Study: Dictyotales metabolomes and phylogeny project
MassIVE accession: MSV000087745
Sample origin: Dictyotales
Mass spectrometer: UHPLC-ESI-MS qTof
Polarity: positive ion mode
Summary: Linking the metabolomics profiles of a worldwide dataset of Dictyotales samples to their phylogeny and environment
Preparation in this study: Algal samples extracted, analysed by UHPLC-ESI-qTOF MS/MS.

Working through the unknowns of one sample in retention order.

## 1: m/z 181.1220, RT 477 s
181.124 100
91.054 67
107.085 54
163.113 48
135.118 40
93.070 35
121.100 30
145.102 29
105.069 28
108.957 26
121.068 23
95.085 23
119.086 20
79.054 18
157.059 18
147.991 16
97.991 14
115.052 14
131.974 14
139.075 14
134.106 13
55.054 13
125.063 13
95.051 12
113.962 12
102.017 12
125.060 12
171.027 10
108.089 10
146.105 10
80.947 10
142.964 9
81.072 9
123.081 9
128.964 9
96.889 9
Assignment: Neutral losses: 2 H2O to 145.102, C3H6 to 139.075, CH2O2 to 135.118, C2H4O2 to 121.100. Small ions: 123.081 C8H11O+, 121.100 C9H13+, 119.086 C9H11+, 107.085 C8H11+, 105.069 C8H9+, 95.085 C7H11+, 93.070 C7H9+, 91.054 C7H7+, 79.054 C6H7+, 55.054 C4H7+.

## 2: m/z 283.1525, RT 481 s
125.096 100 C8H13O+ (loss of C7H10O4)
223.132 56 C13H19O3+ (loss of C2H4O2)
149.059 39 C9H9O2+ (loss of C6H14O3)
107.085 35 C8H11+ (loss of C7H12O5)
181.126 35
141.054 34 C7H9O3+ (loss of C8H14O2)
139.077 29
83.085 20 C6H11+
99.047 16
139.115 16
85.028 15 C4H5O2+ (loss of C11H18O3)
187.114 12
205.121 11
126.106 10
254.982 9
165.092 9
249.150 8
224.141 8
147.116 7 C11H15+ (loss of C4H8O5)
212.930 7
241.155 7
163.109 7
95.085 7 C7H11+ (loss of C8H12O5)
81.070 7 C6H9+
150.072 7
227.977 6
141.041 6
149.130 6
171.021 6
105.074 5
226.899 5
108.088 5
126.099 5
147.844 5
167.069 5
182.123 5
Assignment: Tentative composition C15H23O5+. This scan alone may not settle the call. (p = 0.81)

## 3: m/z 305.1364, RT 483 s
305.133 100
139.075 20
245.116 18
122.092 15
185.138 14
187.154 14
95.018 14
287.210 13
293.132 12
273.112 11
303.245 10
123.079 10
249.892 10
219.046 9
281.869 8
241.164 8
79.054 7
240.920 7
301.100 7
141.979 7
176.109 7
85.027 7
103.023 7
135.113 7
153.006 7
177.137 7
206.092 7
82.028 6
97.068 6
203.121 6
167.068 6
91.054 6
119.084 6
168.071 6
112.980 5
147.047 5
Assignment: Ion formula C15H22NaO5+; adduct and structure open. This scan alone may not settle the call.

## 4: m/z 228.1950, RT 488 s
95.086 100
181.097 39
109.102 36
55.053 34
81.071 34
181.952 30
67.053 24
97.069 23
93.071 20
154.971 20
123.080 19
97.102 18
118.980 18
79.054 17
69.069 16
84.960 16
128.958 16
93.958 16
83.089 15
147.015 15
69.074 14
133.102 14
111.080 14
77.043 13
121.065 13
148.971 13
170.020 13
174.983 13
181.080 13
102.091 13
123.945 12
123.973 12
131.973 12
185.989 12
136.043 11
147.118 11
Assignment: C13H26NO2+; most likely C13H25NO2 as [M+H]+. No structure assigned. Some main peaks are unassigned, so the spectrum may be mixed.

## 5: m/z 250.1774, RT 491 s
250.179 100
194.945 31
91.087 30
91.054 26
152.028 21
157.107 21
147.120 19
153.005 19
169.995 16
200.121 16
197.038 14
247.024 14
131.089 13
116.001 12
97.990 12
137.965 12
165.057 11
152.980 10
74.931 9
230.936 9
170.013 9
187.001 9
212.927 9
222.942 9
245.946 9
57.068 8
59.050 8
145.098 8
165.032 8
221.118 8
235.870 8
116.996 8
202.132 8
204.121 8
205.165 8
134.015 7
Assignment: Ion formula C13H25NNaO2+; adduct and structure open. Another ion of the same compound would help confirm this. Some main peaks are unassigned, so the spectrum may be mixed.

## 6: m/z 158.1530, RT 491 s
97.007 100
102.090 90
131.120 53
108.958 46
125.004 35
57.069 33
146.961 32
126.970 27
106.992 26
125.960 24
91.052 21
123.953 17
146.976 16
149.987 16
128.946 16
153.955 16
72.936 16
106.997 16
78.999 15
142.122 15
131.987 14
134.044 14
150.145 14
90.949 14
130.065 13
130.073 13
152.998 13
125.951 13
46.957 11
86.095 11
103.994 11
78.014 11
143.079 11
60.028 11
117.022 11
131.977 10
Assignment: Tentative composition C9H20NO+. This scan alone may not settle the call. Some main peaks are unassigned, so the spectrum may be mixed.

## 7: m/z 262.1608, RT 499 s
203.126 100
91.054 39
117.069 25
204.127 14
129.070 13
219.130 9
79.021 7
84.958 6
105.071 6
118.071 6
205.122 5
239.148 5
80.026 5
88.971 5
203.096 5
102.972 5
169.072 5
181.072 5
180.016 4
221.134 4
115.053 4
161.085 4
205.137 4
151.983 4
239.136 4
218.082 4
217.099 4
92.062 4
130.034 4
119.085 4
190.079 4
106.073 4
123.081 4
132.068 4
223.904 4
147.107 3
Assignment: Small ions: 129.070 C10H9+, 91.054 C7H7+.

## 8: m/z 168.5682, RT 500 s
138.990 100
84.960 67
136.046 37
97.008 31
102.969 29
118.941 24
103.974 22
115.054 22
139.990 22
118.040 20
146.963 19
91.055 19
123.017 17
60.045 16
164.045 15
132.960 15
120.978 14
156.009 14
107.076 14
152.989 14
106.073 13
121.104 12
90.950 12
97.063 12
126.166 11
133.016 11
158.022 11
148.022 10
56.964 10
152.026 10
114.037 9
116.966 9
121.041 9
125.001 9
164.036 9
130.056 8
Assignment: Not annotated.

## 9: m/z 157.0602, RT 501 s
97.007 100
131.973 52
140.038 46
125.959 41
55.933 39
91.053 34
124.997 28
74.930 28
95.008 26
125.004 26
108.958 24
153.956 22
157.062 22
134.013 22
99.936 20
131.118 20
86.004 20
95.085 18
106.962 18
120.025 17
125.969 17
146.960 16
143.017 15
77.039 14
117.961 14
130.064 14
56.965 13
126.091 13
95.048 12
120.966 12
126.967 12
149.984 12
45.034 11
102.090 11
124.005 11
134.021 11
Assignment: Tentative composition C6H9N2O3+. Some main peaks are unassigned, so the spectrum may be mixed.

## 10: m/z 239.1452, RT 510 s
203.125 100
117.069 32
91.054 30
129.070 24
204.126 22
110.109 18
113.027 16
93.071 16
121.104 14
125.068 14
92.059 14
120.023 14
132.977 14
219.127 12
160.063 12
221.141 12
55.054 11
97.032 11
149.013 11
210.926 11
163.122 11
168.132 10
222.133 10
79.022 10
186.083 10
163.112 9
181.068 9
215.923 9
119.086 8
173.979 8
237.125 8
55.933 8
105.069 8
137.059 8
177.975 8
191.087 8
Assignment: Neutral losses: 2 H2O to 203.125. Small ions: 163.122 C10H15N2+, 163.112 C11H15O+, 129.070 C10H9+, 119.086 C9H11+, 91.054 C7H7+, 55.054 C4H7+.

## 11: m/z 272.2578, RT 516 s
272.258 100 C16H34NO2+ precursor
104.070 30 C4H10NO2+ (loss of C12H24)
58.064 10
57.071 7
85.102 5 C6H13+ (loss of C10H21NO2)
247.029 4
95.091 4
196.079 3
81.069 3 C6H9+ (loss of C10H25NO2)
102.056 2 C4H8NO2+ (loss of C12H26)
132.988 2
197.131 2
115.054 2
145.055 2
247.095 2
205.138 2
105.074 2
159.967 2
215.005 2
222.941 2
176.976 2
136.958 2
171.016 2
104.948 2
191.042 2
251.956 2
74.096 2 C4H12N+ (loss of C12H22O2)
188.065 2
187.150 1
205.916 1
245.189 1
137.063 1
173.080 1
203.878 1
210.923 1
163.146 1
Assignment: C16H34NO2+; most likely C16H33NO2 as [M+H]+. No structure assigned. Class: Carboxylic acids and derivatives. (p = 0.79).
Structure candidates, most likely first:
- 2-(Dodecyldimethylammonio)acetate, CCCCCCCCCCCC[N+](C)(C)CC(=O)[O-] as [M+H]+ 47%
- Dodecyl methacrylate, C=C(C)C(=O)OCCCCCCCCCCCC as [M+NH4]+ 7%
- none of these 46%

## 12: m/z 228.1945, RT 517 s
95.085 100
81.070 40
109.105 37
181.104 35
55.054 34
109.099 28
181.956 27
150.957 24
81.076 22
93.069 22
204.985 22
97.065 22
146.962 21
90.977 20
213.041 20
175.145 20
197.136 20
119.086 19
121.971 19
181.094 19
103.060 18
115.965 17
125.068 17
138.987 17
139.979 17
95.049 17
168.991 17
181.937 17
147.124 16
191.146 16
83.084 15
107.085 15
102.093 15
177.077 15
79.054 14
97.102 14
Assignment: Tentative composition C13H26NO2+. Some main peaks are unassigned, so the spectrum may be mixed.

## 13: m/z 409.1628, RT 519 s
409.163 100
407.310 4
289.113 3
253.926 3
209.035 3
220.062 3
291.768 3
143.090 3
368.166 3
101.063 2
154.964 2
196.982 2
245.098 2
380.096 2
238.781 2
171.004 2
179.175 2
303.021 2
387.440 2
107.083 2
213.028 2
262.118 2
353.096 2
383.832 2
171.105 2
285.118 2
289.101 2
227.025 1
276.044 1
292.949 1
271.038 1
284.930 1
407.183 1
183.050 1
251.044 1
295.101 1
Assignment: Tentative composition C22H26NaO6+. This scan alone may not settle the call.

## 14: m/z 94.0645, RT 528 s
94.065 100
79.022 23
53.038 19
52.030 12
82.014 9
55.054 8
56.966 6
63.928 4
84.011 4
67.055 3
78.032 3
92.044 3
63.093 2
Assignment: Ion formula C6H8N+; adduct and structure open. This scan alone may not settle the call.

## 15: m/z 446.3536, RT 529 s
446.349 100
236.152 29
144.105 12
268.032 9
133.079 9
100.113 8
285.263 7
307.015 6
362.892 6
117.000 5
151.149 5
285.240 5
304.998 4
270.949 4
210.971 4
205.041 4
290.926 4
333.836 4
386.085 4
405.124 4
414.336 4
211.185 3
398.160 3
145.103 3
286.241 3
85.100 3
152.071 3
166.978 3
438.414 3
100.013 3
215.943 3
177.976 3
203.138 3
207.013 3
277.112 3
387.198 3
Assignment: Small ions: 152.071 C8H10NO2+, 151.149 C11H19+.
